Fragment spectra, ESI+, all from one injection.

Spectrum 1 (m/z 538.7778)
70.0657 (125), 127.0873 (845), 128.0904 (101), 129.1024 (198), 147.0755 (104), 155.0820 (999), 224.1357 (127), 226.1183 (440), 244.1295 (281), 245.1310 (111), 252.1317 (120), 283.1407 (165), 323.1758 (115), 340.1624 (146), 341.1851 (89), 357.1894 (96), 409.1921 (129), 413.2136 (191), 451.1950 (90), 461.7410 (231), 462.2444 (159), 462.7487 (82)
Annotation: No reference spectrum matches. No confident formula. Small ions: 147.0755 C5H11N2O3+, 70.0657 C4H8N+. Observed at 96 s.

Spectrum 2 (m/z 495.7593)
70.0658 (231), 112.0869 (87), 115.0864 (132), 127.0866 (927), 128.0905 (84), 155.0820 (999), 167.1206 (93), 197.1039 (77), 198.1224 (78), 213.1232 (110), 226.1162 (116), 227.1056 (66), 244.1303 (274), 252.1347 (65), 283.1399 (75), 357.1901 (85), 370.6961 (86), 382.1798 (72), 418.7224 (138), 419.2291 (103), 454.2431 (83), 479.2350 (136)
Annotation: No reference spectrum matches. No confident formula. Small ions: 115.0864 C5H11N2O+, 70.0658 C4H8N+. Observed at 106 s.

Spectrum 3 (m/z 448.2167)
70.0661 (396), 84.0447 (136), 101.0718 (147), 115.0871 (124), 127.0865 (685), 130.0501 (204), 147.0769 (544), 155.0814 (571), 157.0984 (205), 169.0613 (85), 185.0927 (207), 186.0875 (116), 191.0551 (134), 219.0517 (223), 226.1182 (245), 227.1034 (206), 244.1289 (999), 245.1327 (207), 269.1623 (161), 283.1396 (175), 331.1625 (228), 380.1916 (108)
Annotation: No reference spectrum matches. No confident formula. Small ions: 115.0871 C5H11N2O+, 101.0718 C4H9N2O+, 70.0661 C4H8N+. Observed at 114 s.

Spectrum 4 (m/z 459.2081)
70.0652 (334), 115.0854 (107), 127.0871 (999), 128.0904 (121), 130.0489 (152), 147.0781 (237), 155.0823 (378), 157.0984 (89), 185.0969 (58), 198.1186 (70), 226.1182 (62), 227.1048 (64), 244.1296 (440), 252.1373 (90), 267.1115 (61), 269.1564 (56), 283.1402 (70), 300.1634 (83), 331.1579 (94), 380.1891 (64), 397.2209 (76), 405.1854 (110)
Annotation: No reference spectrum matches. No confident formula. Small ions: 115.0854 C5H11N2O+, 70.0652 C4H8N+. Observed at 115 s.

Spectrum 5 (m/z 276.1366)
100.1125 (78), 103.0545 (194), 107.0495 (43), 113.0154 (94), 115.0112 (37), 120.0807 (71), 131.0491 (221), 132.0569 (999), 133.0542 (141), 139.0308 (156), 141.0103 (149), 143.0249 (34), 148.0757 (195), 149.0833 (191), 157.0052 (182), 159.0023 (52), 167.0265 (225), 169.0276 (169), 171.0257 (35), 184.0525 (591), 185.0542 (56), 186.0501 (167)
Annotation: Reads as calcium adduct ion (CaC10H24N2O4+). (p = 0.52). Observed at 116 s.

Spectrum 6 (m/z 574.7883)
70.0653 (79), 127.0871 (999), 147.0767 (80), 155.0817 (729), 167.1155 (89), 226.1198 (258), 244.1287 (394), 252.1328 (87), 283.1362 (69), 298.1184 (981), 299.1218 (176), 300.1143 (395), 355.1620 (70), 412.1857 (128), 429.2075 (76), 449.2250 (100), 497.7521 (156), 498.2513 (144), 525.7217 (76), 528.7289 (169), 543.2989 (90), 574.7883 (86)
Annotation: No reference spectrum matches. No confident formula. Small ions: 70.0653 C4H8N+. Observed at 117 s.

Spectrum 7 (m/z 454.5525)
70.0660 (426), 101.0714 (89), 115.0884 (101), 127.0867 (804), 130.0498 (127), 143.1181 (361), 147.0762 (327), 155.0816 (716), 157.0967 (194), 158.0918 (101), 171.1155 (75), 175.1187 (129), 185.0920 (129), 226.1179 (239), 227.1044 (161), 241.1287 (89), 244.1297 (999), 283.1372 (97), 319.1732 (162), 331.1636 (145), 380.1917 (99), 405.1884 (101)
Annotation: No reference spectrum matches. No confident formula. Small ions: 115.0884 C5H11N2O+, 101.0714 C4H9N2O+, 70.0660 C4H8N+. Observed at 122 s.

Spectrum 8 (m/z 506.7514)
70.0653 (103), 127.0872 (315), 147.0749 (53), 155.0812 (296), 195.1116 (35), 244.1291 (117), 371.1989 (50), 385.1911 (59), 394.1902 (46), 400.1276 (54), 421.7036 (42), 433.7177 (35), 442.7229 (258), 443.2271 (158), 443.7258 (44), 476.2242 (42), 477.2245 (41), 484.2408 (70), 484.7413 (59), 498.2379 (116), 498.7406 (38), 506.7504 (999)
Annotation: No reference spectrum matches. No confident formula. Small ions: 70.0653 C4H8N+. Observed at 122 s.

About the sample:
Species: Homo sapiens
MS platform: maXis
Extract: methanol
Treatment: before tooth brushing
Time: time point 8
Material: saliva
Dataset: SEED - Saliva Metabolomics
Tags: SEED, Saliva
